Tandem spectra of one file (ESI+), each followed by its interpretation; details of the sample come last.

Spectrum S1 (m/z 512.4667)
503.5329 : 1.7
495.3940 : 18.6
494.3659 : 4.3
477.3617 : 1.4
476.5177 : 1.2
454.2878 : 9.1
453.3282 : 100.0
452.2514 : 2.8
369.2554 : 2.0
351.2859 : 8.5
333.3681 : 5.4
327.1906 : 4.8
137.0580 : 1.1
Best ion formula, uncertain: C31H62NO4+. A better scan would help confirm this. Much of the strong signal is not assigned to this ion. RT = 930 s

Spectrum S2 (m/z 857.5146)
839.5392 : 1.8
775.5084 : 1.2
695.3989 : 1.2
615.4510 : 9.0 [C36H65NaO4P+]
601.1938 : 3.1
597.3978 : 96.4
595.1893 : 1.8
575.4207 : 46.2
415.1664 : 1.6
282.9241 : 100.0
264.8894 : 2.8
202.9451 : 1.6
Best ion formula, uncertain: C43H79NaO13P+. Class: Glycerophospholipids. A better scan would help confirm this. RT = 906 s

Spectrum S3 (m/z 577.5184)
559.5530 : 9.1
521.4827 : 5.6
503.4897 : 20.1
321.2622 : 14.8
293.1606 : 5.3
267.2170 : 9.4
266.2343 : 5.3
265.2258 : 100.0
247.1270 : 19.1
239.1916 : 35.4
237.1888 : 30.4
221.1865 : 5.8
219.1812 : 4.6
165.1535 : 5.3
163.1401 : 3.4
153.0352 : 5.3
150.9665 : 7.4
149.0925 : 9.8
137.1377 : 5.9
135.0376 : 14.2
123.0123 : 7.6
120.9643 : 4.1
Ion formula C37H69O4+; adduct and structure open. A better scan would help confirm this. Much of the strong signal is not assigned to this ion. RT = 1004 s

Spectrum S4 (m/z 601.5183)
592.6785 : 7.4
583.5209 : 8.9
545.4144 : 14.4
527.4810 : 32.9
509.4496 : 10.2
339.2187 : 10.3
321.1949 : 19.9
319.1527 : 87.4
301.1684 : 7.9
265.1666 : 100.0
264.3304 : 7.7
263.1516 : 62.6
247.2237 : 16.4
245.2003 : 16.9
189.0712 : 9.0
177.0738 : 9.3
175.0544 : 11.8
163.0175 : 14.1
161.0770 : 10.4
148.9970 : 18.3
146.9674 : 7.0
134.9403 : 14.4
Best ion formula, uncertain: C39H69O4+. A better scan would help confirm this. Much of the strong signal is not assigned to this ion. RT = 920 s

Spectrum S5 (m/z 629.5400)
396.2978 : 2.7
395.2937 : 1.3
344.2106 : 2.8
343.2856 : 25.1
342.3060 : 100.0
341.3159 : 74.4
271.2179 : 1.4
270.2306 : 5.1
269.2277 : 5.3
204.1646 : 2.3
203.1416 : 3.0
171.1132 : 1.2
Best ion formula, uncertain: C41H71O4+. What was isolated is the M+2 isotope of that ion. RT = 1018 s

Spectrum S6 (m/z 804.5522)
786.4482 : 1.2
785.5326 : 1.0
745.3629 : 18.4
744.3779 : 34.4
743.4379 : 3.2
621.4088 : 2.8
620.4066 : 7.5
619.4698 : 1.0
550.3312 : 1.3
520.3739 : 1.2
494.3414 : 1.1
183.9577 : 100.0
Ion formula C46H79NO8P+; adduct and structure open. A better scan would help confirm this. Much of the strong signal is not assigned to this ion. RT = 977 s

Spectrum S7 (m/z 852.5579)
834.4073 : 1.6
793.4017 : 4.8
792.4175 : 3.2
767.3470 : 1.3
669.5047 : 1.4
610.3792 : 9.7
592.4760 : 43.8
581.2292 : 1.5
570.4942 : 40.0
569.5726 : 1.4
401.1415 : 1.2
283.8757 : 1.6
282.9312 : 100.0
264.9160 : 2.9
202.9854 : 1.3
Best ion formula, uncertain: C43H83NO13P+. Another ion of the same compound would help confirm this. Much of the strong signal is not assigned to this ion. RT = 933 s

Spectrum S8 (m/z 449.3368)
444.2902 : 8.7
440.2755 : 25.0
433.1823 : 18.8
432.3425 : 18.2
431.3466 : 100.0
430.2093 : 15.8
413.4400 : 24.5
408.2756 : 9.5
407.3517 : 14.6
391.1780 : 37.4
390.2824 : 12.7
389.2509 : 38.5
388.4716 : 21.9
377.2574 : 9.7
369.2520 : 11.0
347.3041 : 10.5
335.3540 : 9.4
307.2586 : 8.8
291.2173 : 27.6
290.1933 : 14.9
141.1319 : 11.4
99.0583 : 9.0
Best ion formula, uncertain: C26H45N2O4+. A better scan would help confirm this. Much of the strong signal is not assigned to this ion. RT = 927 s

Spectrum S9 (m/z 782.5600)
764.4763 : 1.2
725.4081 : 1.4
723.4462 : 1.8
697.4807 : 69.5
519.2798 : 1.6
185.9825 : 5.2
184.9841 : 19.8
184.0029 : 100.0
A weak lead: PC 36:5, C44H78NO8P, [M+H]+. What was isolated is the M+2 isotope of that ion. RT = 971 s

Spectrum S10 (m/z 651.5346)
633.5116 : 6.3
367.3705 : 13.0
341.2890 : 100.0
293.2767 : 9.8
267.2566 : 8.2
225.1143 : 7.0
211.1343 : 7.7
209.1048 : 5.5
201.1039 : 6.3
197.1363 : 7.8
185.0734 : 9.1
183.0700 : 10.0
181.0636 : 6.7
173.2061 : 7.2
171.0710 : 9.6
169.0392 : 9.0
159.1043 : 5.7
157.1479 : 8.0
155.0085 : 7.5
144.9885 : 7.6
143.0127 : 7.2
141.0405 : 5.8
Ion formula C43H71O4+; adduct and structure open. A better scan would help confirm this. Much of the strong signal is not assigned to this ion. RT = 993 s

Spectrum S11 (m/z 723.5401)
723.5430 : 2.6 [precursor]
664.4681 : 34.1 [C36H68NNaO6P+]
540.4757 : 100.0
518.4934 : 2.9
500.4834 : 3.3
146.9820 : 13.5 [C2H5NaO4P+]
A weak lead: SM 34:2;O2, C39H77N2O6P, [M+Na]+. RT = 1001 s

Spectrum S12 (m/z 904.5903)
887.6021 : 100.0
886.7289 : 38.1
846.7999 : 10.1
844.5490 : 57.4 [C45H81O12P+•]
785.6356 : 21.1
782.5939 : 9.8
760.4253 : 12.1
737.8910 : 16.7
703.8461 : 10.0
649.2450 : 11.2
644.5228 : 11.9
627.3904 : 66.0 [C33H58NO8P+•]
601.4639 : 15.7 [C37H64NO3P+•]
554.1442 : 11.7
550.4222 : 12.5 [C29H61NO6P+]
477.2654 : 23.6 [C30H37O5+]
476.4634 : 14.0
441.1992 : 10.4
415.2461 : 11.7 [C18H40O8P+]
397.1386 : 9.6
385.1241 : 18.6
295.0785 : 12.9 [C7H20O10P+]
Best ion formula, uncertain: C47H87NO13P+. RT = 1023 s

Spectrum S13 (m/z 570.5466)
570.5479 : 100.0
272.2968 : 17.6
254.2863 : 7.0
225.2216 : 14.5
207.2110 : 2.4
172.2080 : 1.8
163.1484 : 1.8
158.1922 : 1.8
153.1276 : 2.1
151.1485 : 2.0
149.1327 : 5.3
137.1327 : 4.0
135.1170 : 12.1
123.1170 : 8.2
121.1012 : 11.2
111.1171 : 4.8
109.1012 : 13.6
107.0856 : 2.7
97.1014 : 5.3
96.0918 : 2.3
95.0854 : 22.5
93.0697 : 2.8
Low-mass fragments fit 163.1484 C12H19+, 153.1276 C10H17O+, 151.1485 C11H19+, 149.1327 C11H17+, 137.1327 C10H17+, 135.1170 C10H15+, 123.1170 C9H15+, 121.1012 C9H13+, 111.1171 C8H15+, 109.1012 C8H13+, 107.0856 C8H11+, 97.1014 C7H13+, 95.0854 C7H11+, 93.0697 C7H9+. RT = 925 s

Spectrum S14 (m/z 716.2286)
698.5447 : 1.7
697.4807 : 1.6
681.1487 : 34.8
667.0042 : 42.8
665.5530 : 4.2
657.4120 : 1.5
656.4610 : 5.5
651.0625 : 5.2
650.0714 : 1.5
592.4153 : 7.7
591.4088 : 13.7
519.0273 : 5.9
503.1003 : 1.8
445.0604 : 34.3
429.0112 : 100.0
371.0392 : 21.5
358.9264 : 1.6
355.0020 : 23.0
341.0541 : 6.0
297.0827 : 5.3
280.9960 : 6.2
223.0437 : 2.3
Reads as siloxane background ion. A better scan would help confirm this. RT = 909 s

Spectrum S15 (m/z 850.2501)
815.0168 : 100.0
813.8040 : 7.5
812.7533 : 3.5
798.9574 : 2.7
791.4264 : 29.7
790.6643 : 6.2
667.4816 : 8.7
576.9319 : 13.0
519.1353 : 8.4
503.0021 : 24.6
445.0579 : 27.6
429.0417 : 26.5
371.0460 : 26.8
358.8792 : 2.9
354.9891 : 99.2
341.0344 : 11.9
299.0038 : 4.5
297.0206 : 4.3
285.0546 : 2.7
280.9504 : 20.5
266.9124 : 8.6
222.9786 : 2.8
Reads as siloxane background ion. A better scan would help confirm this. RT = 939 s

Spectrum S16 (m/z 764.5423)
746.5199 : 2.4
690.4719 : 1.2
610.5367 : 9.2
592.5140 : 100.0 [C33H70NO7+]
591.5221 : 3.3
570.5187 : 77.5
569.6047 : 4.0
540.3900 : 1.3
522.3097 : 4.7
493.2836 : 2.0
475.1792 : 1.1
448.2737 : 1.6
195.7894 : 1.4
194.9411 : 95.0
176.8702 : 1.8
Best ion formula, uncertain: C40H79NO10P+. A better scan would help confirm this. RT = 950 s

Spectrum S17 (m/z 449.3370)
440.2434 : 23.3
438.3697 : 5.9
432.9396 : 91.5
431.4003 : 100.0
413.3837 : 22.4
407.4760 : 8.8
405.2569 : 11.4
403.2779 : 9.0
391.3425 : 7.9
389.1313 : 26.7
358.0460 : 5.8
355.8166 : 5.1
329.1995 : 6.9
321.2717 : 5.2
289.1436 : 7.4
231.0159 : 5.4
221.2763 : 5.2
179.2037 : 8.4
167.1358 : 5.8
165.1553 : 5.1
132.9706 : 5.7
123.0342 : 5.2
Best ion formula, uncertain: C26H45N2O4+. A better scan would help confirm this. Much of the strong signal is not assigned to this ion. RT = 971 s

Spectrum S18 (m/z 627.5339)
627.5353 : 43.3 [precursor]
395.3162 : 9.4 [C24H43O4+]
341.3052 : 100.0 [C21H41O3+]
269.2264 : 5.5 [C20H29+]
267.2679 : 6.5 [C18H35O+]
203.1798 : 20.9 [C15H23+]
147.1169 : 8.4 [C11H15+]
145.1014 : 5.5 [C11H13+]
133.1014 : 18.8 [C10H13+]
131.0856 : 7.8 [C10H11+]
123.1170 : 9.4 [C9H15+]
121.1013 : 9.6 [C9H13+]
119.0856 : 23.5 [C9H11+]
117.0699 : 7.1 [C9H9+]
111.1167 : 5.6 [C8H15+]
109.1012 : 17.7 [C8H13+]
107.0855 : 6.9 [C8H11+]
105.0698 : 16.7 [C8H9+]
97.1011 : 10.7 [C7H13+]
95.0854 : 30.7 [C7H11+]
93.0697 : 10.0 [C7H9+]
91.0541 : 20.0 [C7H7+]
Best ion formula, uncertain: C41H71O4+. RT = 1019 s

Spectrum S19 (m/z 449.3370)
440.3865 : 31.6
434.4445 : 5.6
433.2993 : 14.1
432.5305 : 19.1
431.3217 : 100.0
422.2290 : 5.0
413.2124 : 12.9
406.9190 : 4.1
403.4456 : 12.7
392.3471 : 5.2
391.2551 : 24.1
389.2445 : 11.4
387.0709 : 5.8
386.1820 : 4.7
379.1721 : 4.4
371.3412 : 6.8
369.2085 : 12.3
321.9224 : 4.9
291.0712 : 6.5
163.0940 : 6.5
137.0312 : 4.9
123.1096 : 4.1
Best ion formula, uncertain: C26H45N2O4+. Much of the strong signal is not assigned to this ion. RT = 1008 s

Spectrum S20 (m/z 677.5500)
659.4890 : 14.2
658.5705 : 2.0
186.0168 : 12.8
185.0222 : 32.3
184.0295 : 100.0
Best ion formula, uncertain: C37H76N2O6P+. What was isolated is the M+2 isotope of that ion. RT = 959 s

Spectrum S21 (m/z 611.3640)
611.3652 : 2.2 [precursor]
555.3030 : 25.5 [C36H44O3P+]
499.2398 : 100.0 [C32H36O3P+]
443.1777 : 12.6 [C28H28O3P+]
Best ion formula, uncertain: C40H52O3P+. Class: Benzene and substituted derivatives. RT = 988 s.
Ranked candidates for C40H51O3P [M+H]+: CC(C)(C)c1ccc(OP(Oc2ccc(-c3ccccc3)cc2)Oc2ccc(C(C)(C)C)cc2C(C)(C)C)c(C(C)(C)C)c1 (in silico): 0.10; something else: 0.90

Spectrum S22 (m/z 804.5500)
786.5272 : 1.7
745.4240 : 11.7
744.3997 : 39.9
743.5037 : 5.6 [C44H72O7P+]
621.5430 : 3.1
620.4283 : 7.3 [C32H63NO8P+]
619.3543 : 1.2
185.0227 : 1.1
183.9647 : 100.0 [C2H3NO7P+]
Ion C46H79NO8P+, likely [M+H]+ of C46H78NO8P; structure open. A better scan would help confirm this. RT = 1033 s

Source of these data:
Species: Homo sapiens
Acquired on: LTQ Velos ETD
Material: blood plasma
Clinical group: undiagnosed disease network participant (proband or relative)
Method: LC-MS/MS lipidomics positive mode
Dataset: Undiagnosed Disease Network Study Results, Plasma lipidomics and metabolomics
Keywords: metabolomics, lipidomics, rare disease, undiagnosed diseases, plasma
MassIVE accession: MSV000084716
